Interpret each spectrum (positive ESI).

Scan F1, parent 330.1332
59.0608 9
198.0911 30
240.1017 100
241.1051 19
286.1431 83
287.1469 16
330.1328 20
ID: Likely formula C18H19NO5 ([M+H]+, ion C18H20NO5+). (p = 0.73). Retention 2.2 min.
Peak formulas, by exact mass: 330.1328: C18H20NO5+ precursor; 286.1431: C17H20NO3+; 240.1017: C15H14NO2+; 198.0911: C13H12NO+

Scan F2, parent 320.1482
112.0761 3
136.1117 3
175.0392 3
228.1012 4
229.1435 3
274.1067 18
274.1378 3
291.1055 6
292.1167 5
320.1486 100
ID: Likely formula C17H21NO5 ([M+H]+, ion C17H22NO5+). This scan alone may not settle the call. (p = 0.85). Retention 2.2 min.
Peak formulas, by exact mass: 320.1486: C17H22NO5+ precursor; 292.1167: C15H18NO5+; 274.1067: C15H16NO4+; 228.1012: C14H14NO2+; 175.0392: C10H7O3+; 136.1117: C9H14N+; 112.0761: C6H10NO+

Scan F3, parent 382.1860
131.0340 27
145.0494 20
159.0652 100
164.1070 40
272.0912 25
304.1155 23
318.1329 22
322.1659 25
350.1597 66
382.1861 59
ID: The ion is C19H28NO7+. This scan alone may not settle the call. (p = 0.90). Retention 2.2 min.
Peak formulas, by exact mass: 382.1861: C19H28NO7+ precursor; 350.1597: C18H24NO6+; 322.1659: C17H24NO5+; 318.1329: C17H20NO5+; 164.1070: C10H14NO+; 159.0652: C7H11O4+; 145.0494: C6H9O4+; 131.0340: C5H7O4+

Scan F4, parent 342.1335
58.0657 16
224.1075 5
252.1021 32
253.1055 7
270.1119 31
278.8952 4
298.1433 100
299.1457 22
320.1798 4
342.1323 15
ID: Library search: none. Ranked ion formulas (unconfirmed): C19H20NO5+ (64% of fragment height). The first would be C19H19NO5 as [M+H]+. If C19H20NO5+: fragments: 298.1433 C18H20NO3+, 270.1119 C16H16NO3+, 252.1021 C16H14NO2+, 224.1075 C15H14NO+, 58.0657 C3H8N+. Losses from the precursor: CO2 to 298.1433. Retention 2.3 min.

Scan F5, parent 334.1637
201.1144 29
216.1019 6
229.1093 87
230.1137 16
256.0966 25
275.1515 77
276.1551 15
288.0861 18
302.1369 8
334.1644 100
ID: Ion formula probably C18H24NO5+. (p = 0.70). Retention 2.3 min.
Peak formulas, by exact mass: 334.1644: C18H24NO5+ precursor; 302.1369: C17H20NO4+; 275.1515: C16H21NO3+•; 256.0966: C15H14NO3+; 229.1093: C14H15NO2+•; 216.1019: C13H14NO2+; 201.1144: C13H15NO+•

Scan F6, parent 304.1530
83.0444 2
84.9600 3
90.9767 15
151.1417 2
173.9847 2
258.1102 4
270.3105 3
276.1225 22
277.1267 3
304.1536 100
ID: Ion formula probably C17H22NO4+. This scan alone may not settle the call. Retention 2.3 min.

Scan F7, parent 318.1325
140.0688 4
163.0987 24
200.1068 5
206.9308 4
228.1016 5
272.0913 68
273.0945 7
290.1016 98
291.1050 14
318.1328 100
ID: Likely formula C17H19NO5 ([M+H]+, ion C17H20NO5+). (p = 0.87). Retention 2.4 min.
Peak formulas, by exact mass: 318.1328: C17H20NO5+ precursor; 290.1016: C15H16NO5+; 272.0913: C15H14NO4+; 228.1016: C14H14NO2+; 200.1068: C13H14NO+; 163.0987: C10H13NO+•

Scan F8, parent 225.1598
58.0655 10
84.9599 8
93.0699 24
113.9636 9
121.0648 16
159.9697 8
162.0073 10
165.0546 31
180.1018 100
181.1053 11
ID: Likely formula C12H20N2O2 ([M+H]+, ion C12H21N2O2+). (p = 0.86). Retention 2.4 min.
Peak formulas, by exact mass: 180.1018: C10H14NO2+; 121.0648: C8H9O+; 93.0699: C7H9+; 58.0655: C3H8N+
Structure candidates for C12H20N2O2 [M+H]+, most likely first: 2,5-bis[(dimethylamino)methyl]benzene-1,4-diol, CN(C)Cc1cc(O)c(CN(C)C)cc1O 11%; none of these 89%

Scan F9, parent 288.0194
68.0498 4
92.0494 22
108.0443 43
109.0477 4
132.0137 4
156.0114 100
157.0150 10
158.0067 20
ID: Tentatively Cc1onc(NS(=O)(=O)c2ccc(N)cc2)c1Cl (C10H10ClN3O3S, [M+H]+). (p = 0.67). Retention 2.4 min.
Peak formulas, by exact mass: 156.0114: C6H6NO2S+; 108.0443: C6H6NO+; 92.0494: C6H6N+; 68.0498: C4H6N+
Structure candidates for C10H10ClN3O3S [M+H]+, most likely first: Cc1onc(NS(=O)(=O)c2ccc(N)cc2)c1Cl 67%; none of these 33%

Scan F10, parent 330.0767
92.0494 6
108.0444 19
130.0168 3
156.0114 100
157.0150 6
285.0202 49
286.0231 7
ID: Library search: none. No confident formula. Losses from the precursor: C2H7N to 285.0202. Retention 2.4 min.

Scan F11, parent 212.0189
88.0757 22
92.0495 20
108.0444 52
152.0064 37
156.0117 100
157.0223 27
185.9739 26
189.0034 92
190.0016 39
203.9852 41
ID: Reads as iron adduct ion (FeC8H14NS+). (p = 0.88). Retention 2.5 min.

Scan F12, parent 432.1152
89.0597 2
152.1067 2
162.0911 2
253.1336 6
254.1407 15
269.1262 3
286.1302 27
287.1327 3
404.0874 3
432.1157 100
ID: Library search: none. No confident formula. Retention 2.5 min.

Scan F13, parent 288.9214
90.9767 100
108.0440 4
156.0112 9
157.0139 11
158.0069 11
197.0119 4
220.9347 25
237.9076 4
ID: Reads as inorganic or metal-containing ion. This scan alone may not settle the call. (p = 0.78). Retention 2.5 min.

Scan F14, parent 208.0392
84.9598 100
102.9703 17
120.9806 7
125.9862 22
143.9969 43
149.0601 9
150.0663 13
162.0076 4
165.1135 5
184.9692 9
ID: Reads as inorganic or metal-containing ion. This scan alone may not settle the call. (p = 0.78). Retention 2.6 min.

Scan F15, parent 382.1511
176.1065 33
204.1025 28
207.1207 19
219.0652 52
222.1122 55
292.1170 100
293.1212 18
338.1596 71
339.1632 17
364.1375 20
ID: Likely formula C18H23NO8 ([M+H]+, ion C18H24NO8+). (p = 0.85). Retention 2.6 min.
Peak formulas, by exact mass: 364.1375: C18H22NO7+; 338.1596: C17H24NO6+; 292.1170: C15H18NO5+; 222.1122: C12H16NO3+; 219.0652: C12H11O4+; 204.1025: C12H14NO2+; 176.1065: C11H14NO+

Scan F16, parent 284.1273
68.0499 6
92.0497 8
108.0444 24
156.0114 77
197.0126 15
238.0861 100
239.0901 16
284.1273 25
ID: Likely formula C17H17NO3 ([M+H]+, ion C17H18NO3+). (p = 0.77). Retention 2.7 min.
Peak formulas, by exact mass: 284.1273: C17H18NO3+ precursor; 238.0861: C15H12NO2+; 108.0444: C6H6NO+; 92.0497: C6H6N+; 68.0499: C4H6N+

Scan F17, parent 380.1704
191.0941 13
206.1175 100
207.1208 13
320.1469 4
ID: Likely formula C19H25NO7 ([M+H]+, ion C19H26NO7+). (p = 0.77). Retention 2.7 min.
Peak formulas, by exact mass: 206.1175: C12H16NO2+; 191.0941: C11H13NO2+•

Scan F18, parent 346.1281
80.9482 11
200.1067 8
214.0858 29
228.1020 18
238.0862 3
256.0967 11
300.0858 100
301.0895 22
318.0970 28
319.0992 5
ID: Likely formula C18H19NO6 ([M+H]+, ion C18H20NO6+). This scan alone may not settle the call. (p = 0.75). Retention 2.7 min.
Peak formulas, by exact mass: 318.0970: C16H16NO6+; 300.0858: C16H14NO5+; 256.0967: C15H14NO3+; 228.1020: C14H14NO2+; 214.0858: C13H12NO2+; 200.1067: C13H14NO+

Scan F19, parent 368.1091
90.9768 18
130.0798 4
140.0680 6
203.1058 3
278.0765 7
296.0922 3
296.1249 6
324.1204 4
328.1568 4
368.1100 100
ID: Ion formula probably C18H19NNaO6+. Retention 2.7 min.

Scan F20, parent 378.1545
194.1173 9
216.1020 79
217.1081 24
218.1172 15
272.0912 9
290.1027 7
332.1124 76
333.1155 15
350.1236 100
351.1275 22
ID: Ion formula probably C19H24NO7+. (p = 0.75). Retention 2.8 min.
Peak formulas, by exact mass: 350.1236: C17H20NO7+; 332.1124: C17H18NO6+; 290.1027: C15H16NO5+; 272.0912: C15H14NO4+; 218.1172: C13H16NO2+; 216.1020: C13H14NO2+; 194.1173: C11H16NO2+

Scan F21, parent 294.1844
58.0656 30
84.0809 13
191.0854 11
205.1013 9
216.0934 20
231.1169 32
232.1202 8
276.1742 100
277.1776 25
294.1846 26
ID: Likely E-10-Hydroxyamitriptyline, CN(C)CCC=C1c2ccccc2CC(O)c2ccccc21 (C20H23NO, [M+H]+). Class: Dibenzocycloheptenes. (p = 0.73). Retention 2.8 min.
Peak formulas, by exact mass: 294.1846: C20H24NO+ precursor; 276.1742: C20H22N+; 231.1169: C18H15+; 216.0934: C17H12+•; 205.1013: C16H13+; 191.0854: C15H11+; 84.0809: C5H10N+; 58.0656: C3H8N+ dimethyliminium
Structure candidates for C20H23NO [M+H]+, most likely first: E-10-Hydroxyamitriptyline, CN(C)CCC=C1c2ccccc2CC(O)c2ccccc21 73%; CN(C)CCCC1(O)c2ccccc2C=Cc2ccccc21 5%; none of these 22%

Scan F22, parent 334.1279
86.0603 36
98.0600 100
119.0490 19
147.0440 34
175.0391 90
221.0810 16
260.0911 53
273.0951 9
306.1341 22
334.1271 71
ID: Likely formula C17H19NO6 ([M+H]+, ion C17H20NO6+). (p = 0.87). Retention 2.8 min.
Peak formulas, by exact mass: 334.1271: C17H20NO6+ precursor; 306.1341: C16H20NO5+; 260.0911: C14H14NO4+; 221.0810: C12H13O4+; 175.0391: C10H7O3+; 147.0440: C9H7O2+; 119.0490: C8H7O+; 98.0600: C5H8NO+; 86.0603: C4H8NO+

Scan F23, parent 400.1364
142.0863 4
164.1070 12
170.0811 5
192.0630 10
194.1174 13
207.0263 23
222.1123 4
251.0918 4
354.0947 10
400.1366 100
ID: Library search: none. Ranked ion formulas (unconfirmed): C19H23NNaO7+ (91% of fragment height). Losses from the precursor: C2H6O to 354.0947. Retention 2.8 min.

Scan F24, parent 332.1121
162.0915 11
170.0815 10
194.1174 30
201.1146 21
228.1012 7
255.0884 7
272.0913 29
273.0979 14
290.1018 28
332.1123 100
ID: Ion formula probably C17H18NO6+. (p = 0.78). Retention 2.8 min.
Peak formulas, by exact mass: 332.1123: C17H18NO6+ precursor; 290.1018: C15H16NO5+; 273.0979: C15H15NO4+•; 272.0913: C15H14NO4+; 255.0884: C15H13NO3+•; 228.1012: C14H14NO2+; 201.1146: C13H15NO+•; 170.0815: C8H12NO3+; 162.0915: C10H12NO+

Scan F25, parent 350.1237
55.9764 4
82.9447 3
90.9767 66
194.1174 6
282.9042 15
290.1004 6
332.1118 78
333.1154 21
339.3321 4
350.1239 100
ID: Ion formula probably C17H20NO7+. This ion alone may not settle the call. Retention 2.8 min.

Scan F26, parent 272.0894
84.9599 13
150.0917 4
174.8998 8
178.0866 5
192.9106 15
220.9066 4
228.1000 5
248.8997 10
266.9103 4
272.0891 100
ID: Reads as inorganic or metal-containing ion. (p = 0.80). Retention 2.8 min.

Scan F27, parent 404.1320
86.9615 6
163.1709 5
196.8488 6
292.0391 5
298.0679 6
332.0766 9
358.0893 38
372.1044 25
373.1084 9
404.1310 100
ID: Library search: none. Ranked ion formulas (unconfirmed): C18H23NNaO8+ (57% of fragment height). Losses from the precursor: CH4O to 372.1044, C2H6O to 358.0893. Retention 2.8 min.

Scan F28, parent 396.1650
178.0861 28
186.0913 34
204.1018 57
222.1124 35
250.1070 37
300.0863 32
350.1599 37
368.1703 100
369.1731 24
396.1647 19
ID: Likely formula C19H25NO8 ([M+H]+, ion C19H26NO8+). (p = 0.89). Retention 2.8 min.
Peak formulas, by exact mass: 396.1647: C19H26NO8+ precursor; 368.1703: C18H26NO7+; 350.1599: C18H24NO6+; 300.0863: C16H14NO5+; 250.1070: C13H16NO4+; 222.1124: C12H16NO3+; 204.1018: C12H14NO2+; 186.0913: C12H12NO+; 178.0861: C10H12NO2+

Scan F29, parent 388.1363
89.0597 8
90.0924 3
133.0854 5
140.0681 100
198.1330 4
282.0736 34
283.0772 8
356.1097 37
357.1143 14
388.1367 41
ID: Likely formula C18H23NO7 ([M+Na]+, ion C18H23NNaO7+). This ion alone may not settle the call. (p = 0.86). Retention 2.8 min.
Peak formulas, by exact mass: 388.1367: C18H23NNaO7+ precursor; 356.1097: C17H19NNaO6+; 282.0736: C14H13NNaO4+; 140.0681: C5H11NNaO2+; 133.0854: C6H13O3+; 89.0597: C4H9O2+

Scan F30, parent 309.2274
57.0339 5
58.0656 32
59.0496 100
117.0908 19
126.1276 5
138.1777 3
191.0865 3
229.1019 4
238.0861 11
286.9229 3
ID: Tentatively PPG (5), CC(O)COC(C)COC(C)COC(C)COC(C)CO (C15H32O6, [M+H]+). This scan alone may not settle the call. (p = 0.70). Retention 2.9 min.
Peak formulas, by exact mass: 117.0908: C6H13O2+; 59.0496: C3H7O+; 57.0339: C3H5O+
Structure candidates for C15H32O6 [M+H]+, most likely first: PPG (5), CC(O)COC(C)COC(C)COC(C)COC(C)CO 70%; none of these 30%

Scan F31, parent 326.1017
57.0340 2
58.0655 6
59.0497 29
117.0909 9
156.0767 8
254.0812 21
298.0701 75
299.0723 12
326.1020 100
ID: Likely formula C18H15NO5 ([M+H]+, ion C18H16NO5+). (p = 0.80). Retention 2.9 min.
Peak formulas, by exact mass: 326.1020: C18H16NO5+ precursor; 298.0701: C16H12NO5+; 254.0812: C15H12NO3+; 59.0497: C3H7O+; 58.0655: C3H8N+

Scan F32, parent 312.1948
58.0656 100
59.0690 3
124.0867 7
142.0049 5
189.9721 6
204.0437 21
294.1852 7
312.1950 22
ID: Likely formula C20H25NO2 ([M+H]+, ion C20H26NO2+). (p = 0.86). Retention 2.9 min.
Peak formulas, by exact mass: 312.1950: C20H26NO2+ precursor; 294.1852: C20H24NO+; 58.0656: C3H8N+

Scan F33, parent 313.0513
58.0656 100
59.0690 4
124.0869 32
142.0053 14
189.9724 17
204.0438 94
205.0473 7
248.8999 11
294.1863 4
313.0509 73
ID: Likely formula C12H13ClN4O2S ([M+H]+, ion C12H14ClN4O2S+). Class: Benzene and substituted derivatives. This scan alone may not settle the call. (p = 0.84). Retention 3.0 min.
Peak formulas, by exact mass: 313.0509: C12H14ClN4O2S+ precursor; 204.0438: C11H9ClN2+•; 189.9724: C6H5ClNO2S+; 142.0053: C6H5ClNO+; 124.0869: C6H10N3+; 58.0656: C3H8N+
Structure candidates for C12H13ClN4O2S [M+H]+, most likely first: Cc1cc(C)nc(NS(=O)(=O)c2ccc(N)c(Cl)c2)n1 43%; Cc1cc(C)nc(NS(=O)(=O)c2ccc(N)cc2Cl)n1 13%; Cc1cc(C)nc(NS(=O)(=O)c2ccc(NCl)cc2)n1 3%; none of these 41%

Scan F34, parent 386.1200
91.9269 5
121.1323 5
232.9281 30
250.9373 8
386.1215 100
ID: Ion formula probably C18H21NNaO7+. This ion alone may not settle the call. Retention 3.0 min.

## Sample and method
Organism or sample type: Mus musculus
Acquired on: Q Exactive
Preparation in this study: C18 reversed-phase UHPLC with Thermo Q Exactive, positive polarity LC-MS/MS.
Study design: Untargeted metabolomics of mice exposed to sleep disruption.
Strain: C57BL/6N
Method: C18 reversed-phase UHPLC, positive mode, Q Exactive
Run type: standard
Material: standard mix
Title: ONR MouseStudy
Tags: Sleep disruption
Accession: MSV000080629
